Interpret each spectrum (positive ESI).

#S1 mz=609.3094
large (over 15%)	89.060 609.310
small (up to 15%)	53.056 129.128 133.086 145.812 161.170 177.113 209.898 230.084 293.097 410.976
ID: Likely formula C26H50O14 ([M+Na]+, ion C26H50NaO14+). This ion alone may not settle the call. Estimated probability 0.85. Observed at 176 s.
Fragment ions: 609.310 precursor; 177.113 C8H17O4+; 133.086 C6H13O3+; 129.128 C8H17O+; 89.060 C4H9O2+

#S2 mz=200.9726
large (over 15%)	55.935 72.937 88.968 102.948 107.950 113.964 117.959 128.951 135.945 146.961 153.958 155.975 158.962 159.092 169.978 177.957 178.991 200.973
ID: Neutral losses: C2H2O to 158.962. Observed at 175 s.

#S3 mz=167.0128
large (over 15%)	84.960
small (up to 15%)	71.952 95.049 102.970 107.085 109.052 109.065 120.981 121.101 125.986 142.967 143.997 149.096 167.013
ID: Reads as inorganic or metal-containing ion. Estimated probability 0.80. Observed at 159 s.

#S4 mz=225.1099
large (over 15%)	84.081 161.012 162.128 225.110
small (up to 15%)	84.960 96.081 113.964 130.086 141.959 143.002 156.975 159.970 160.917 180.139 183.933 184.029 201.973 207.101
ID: Low-mass fragments fit 130.086 C6H12NO2+, 96.081 C6H10N+, 84.081 C5H10N+. Commonly read as 84.081 (lysine or pipecolate immonium), though other structures fit. Observed at 163 s.

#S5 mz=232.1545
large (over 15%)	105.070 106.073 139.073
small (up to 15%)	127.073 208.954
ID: Best ion formula, uncertain: C11H22NO4+. This ion alone may not settle the call. Estimated probability 0.83. Observed at 167 s.
Fragment ions: 105.070 C8H9+

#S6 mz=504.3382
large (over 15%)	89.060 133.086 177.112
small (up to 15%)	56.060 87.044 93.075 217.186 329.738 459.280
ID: Tentatively CCOCCOCCOCCOCCOCCOCCOCCOCCOCCOCCO (C22H46O11, [M+NH4]+). Class: Organooxygen compounds. Estimated probability 0.63. Observed at 166 s.
Structure candidates for C22H46O11 [M+NH4]+, most likely first: CCOCCOCCOCCOCCOCCOCCOCCOCCOCCOCCO: 63%; OCCOCCOCCOCCOCCCCOCCOCCOCCOCCOCCO: 3%; none of these: 34%
Fragment ions: 459.280 C20H43O11+ loss of C2H7N; 177.112 C8H17O4+; 133.086 C6H13O3+; 89.060 C4H9O2+

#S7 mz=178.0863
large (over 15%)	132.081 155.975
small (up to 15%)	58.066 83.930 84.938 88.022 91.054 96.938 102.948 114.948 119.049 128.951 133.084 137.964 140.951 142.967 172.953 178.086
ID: Best ion formula, uncertain: C10H12NO2+. The call may need more than this one scan. Estimated probability 0.84. Observed at 164 s.
Fragment ions: 178.086 precursor; 132.081 C9H10N+ loss of CH2O2; 119.049 C8H7O+ loss of C2H5NO; 58.066 C3H8N+

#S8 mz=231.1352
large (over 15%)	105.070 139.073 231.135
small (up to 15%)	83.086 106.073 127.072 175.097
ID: Tentatively 2-N-[(2-methylphenyl)methyl]-1,3,5-triazine-2,4,6-triamine, Cc1ccccc1CNc1nc(N)nc(N)n1 (C11H14N6, [M+H]+). Estimated probability 0.51. Observed at 161 s.
Structure candidates for C11H14N6 [M+H]+, most likely first: 2-N-[(2-methylphenyl)methyl]-1,3,5-triazine-2,4,6-triamine, Cc1ccccc1CNc1nc(N)nc(N)n1: 51%; 2-N-[(4-methylphenyl)methyl]-1,3,5-triazine-2,4,6-triamine, Cc1ccc(CNc2nc(N)nc(N)n2)cc1: 4%; none of these: 45%

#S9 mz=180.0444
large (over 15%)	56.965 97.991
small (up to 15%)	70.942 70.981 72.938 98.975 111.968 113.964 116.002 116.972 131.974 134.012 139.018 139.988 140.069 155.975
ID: Reads as calcium adduct ion (CaC6H10N3O+). Estimated probability 0.94. Observed at 173 s.

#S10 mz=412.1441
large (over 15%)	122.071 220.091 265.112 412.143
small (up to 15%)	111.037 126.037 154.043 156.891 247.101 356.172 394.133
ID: Formula candidates: C20H22N5O3S+, score 0.66. If right, neutral C20H21N5O3S, [M+H]+. If C20H22N5O3S+: assigned ions: 265.112 C12H17N4OS+, 247.101 C12H15N4S+, 126.037 C6H8NS+, 122.071 C6H8N3+. Observed at 174 s.

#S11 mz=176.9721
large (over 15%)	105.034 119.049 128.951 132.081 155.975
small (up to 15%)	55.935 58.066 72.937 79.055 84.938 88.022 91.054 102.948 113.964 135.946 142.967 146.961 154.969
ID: Reads as inorganic or metal-containing ion. This scan alone may not settle the call. Estimated probability 0.78. Observed at 165 s.

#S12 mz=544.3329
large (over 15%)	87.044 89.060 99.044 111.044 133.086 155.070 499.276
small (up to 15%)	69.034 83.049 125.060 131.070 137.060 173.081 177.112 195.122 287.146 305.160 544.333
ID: Best ion formula, uncertain: C24H50NO12+. Estimated probability 0.75. Observed at 162 s.
Fragment ions: 544.333 precursor; 499.276 C22H43O12+ loss of C2H7N; 195.122 C8H19O5+; 177.112 C8H17O4+; 173.081 C8H13O4+; 155.070 C8H11O3+; 137.060 C8H9O2+; 133.086 C6H13O3+; 131.070 C6H11O3+; 125.060 C7H9O2+; 111.044 C6H7O2+; 99.044 C5H7O2+; 89.060 C4H9O2+; 87.044 C4H7O2+; 83.049 C5H7O+; 69.034 C4H5O+

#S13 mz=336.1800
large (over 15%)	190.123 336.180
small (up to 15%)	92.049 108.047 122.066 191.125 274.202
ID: Best ion formula, uncertain: C18H26NO5+. Estimated probability 0.76. Observed at 165 s.
Fragment ions: 336.180 precursor; 190.123 C12H16NO+

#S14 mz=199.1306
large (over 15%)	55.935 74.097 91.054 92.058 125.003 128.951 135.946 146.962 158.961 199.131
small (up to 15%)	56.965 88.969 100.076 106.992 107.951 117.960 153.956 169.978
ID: Best ion formula, uncertain: C14H16N+. What was isolated is the M+1 isotope of that ion. Observed at 167 s.

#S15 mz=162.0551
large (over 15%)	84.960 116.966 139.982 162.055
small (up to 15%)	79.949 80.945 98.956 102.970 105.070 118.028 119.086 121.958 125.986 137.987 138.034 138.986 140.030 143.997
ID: Reads as magnesium adduct ion (MgC3H12N3OS+). Estimated probability 0.56. Observed at 167 s.

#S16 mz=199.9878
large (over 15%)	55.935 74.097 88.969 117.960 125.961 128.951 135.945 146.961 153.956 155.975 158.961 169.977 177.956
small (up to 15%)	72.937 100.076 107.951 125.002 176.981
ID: Reads as inorganic or metal-containing ion. Estimated probability 0.80. Observed at 159 s.

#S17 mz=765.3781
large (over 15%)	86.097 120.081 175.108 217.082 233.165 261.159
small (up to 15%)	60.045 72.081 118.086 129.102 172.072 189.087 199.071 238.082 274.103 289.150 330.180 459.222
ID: Likely formula C34H52N8O12 ([M+H]+, ion C34H53N8O12+). Estimated probability 0.88. Observed at 168 s.
Fragment ions: 274.103 C10H16N3O6+; 261.159 C15H21N2O2+; 238.082 C10H12N3O4+; 233.165 C14H21N2O+; 217.082 C8H13N2O5+; 199.071 C8H11N2O4+; 189.087 C7H13N2O4+; 175.108 C7H15N2O3+; 172.072 C6H10N3O3+; 129.102 C6H13N2O+; 120.081 C8H10N+; 118.086 C5H12NO2+; 86.097 C5H12N+; 72.081 C4H10N+; 60.045 C2H6NO+

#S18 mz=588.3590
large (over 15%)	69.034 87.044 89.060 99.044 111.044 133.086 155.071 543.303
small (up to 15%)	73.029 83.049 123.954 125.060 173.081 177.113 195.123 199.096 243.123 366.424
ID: Likely formula C26H50O13 ([M+NH4]+, ion C26H54NO13+). Estimated probability 0.86. Observed at 170 s.
Fragment ions: 543.303 C24H47O13+ loss of C2H7N; 243.123 C12H19O5+; 199.096 C10H15O4+; 195.123 C8H19O5+; 177.113 C8H17O4+; 173.081 C8H13O4+; 155.071 C8H11O3+; 133.086 C6H13O3+; 125.060 C7H9O2+; 111.044 C6H7O2+; 99.044 C5H7O2+; 89.060 C4H9O2+; 87.044 C4H7O2+; 83.049 C5H7O+; 73.029 C3H5O2+; 69.034 C4H5O+

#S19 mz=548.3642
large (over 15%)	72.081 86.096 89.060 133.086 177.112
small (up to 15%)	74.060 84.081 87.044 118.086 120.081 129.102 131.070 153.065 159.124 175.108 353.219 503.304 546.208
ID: Best ion formula, uncertain: C24H54NO12+. Estimated probability 0.66. Observed at 172 s.
Fragment ions: 503.304 C22H47O12+ loss of C2H7N; 177.112 C8H17O4+; 133.086 C6H13O3+; 120.081 C8H10N+; 118.086 C5H12NO2+; 89.060 C4H9O2+; 87.044 C4H7O2+; 86.096 C5H12N+; 84.081 C5H10N+; 74.060 C3H8NO+; 72.081 C4H10N+

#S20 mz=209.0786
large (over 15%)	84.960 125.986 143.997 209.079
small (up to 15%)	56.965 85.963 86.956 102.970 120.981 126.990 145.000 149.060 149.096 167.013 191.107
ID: Composition C9H14NaO4+; not identified further. This ion alone may not settle the call. Some main peaks are unassigned, so the spectrum may be mixed. Observed at 166 s.

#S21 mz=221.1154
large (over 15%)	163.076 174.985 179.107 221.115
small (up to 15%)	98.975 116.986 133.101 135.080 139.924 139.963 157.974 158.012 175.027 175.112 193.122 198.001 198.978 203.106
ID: Neutral losses: CO to 193.122. Low-mass fragments fit 135.080 C9H11O+, 133.101 C10H13+. Observed at 167 s.

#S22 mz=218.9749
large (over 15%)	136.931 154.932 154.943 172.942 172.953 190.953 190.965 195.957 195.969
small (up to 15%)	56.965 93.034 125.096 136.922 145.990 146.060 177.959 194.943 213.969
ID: Reads as inorganic or metal-containing ion. Estimated probability 0.80. Observed at 171 s.

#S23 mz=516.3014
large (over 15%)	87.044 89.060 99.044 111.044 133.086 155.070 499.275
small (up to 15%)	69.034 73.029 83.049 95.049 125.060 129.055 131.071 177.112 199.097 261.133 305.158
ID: Best ion formula, uncertain: C22H46NO12+. Estimated probability 0.69. Observed at 162 s.
Structure candidates for C22H42O12 [M+NH4]+, most likely first: OCCOCCOCCOCCOC1COC2C(OCCOCCOCCOCCO)COC12: 28%; O=C(CCCCC(=O)OCCOCCOCCOCCO)OCCOCCOCCOCCO: 6%; OCCOCCOCCOCCOCCOC1COC2C(OCCOCCOCCO)COC12 (in silico): 3%; none of these: 63%
Fragment ions: 499.275 C22H43O12+ loss of NH3; 261.133 C12H21O6+; 199.097 C10H15O4+; 177.112 C8H17O4+; 155.070 C8H11O3+; 133.086 C6H13O3+; 131.071 C6H11O3+; 129.055 C6H9O3+; 125.060 C7H9O2+; 111.044 C6H7O2+; 99.044 C5H7O2+; 95.049 C6H7O+; 89.060 C4H9O2+; 87.044 C4H7O2+; 83.049 C5H7O+; 73.029 C3H5O2+; 69.034 C4H5O+

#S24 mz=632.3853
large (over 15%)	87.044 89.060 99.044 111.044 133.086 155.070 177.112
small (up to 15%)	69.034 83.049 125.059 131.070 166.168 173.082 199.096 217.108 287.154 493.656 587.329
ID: Best ion formula, uncertain: C28H58NO14+. Estimated probability 0.59. Observed at 176 s.
Fragment ions: 587.329 C26H51O14+ loss of C2H7N; 177.112 C8H17O4+; 155.070 C8H11O3+; 133.086 C6H13O3+; 131.070 C6H11O3+; 125.059 C7H9O2+; 111.044 C6H7O2+; 99.044 C5H7O2+; 89.060 C4H9O2+; 87.044 C4H7O2+; 83.049 C5H7O+; 69.034 C4H5O+

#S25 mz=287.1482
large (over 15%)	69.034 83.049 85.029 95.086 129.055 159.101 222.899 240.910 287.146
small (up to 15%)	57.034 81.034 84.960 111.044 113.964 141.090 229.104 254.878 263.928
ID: Formula candidates: C14H23O6+, score 0.50. Low-mass fragments fit 159.101 C8H15O3+, 129.055 C6H9O3+, 95.086 C7H11+, 85.029 C4H5O2+, 83.049 C5H7O+, 81.034 C5H5O+, 69.034 C4H5O+, 57.034 C3H5O+. Observed at 166 s.

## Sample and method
Sample origin: Mus musculus
MS platform: Q Exactive
Preparation in this study: Serum extracted with methanol-water (4:1), with sulfonamide internal standards; reverse-phase C18 LC, Q Exactive, positive electrospray.
Study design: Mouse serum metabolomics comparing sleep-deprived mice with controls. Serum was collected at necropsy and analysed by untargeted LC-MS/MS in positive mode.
Strain: C57BL/6N
Method: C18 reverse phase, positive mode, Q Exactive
Extract: methanol-water (4:1)
Material: serum
Treatment: control (no sleep deprivation)
Health: healthy
Study: ONR Primary - plasma
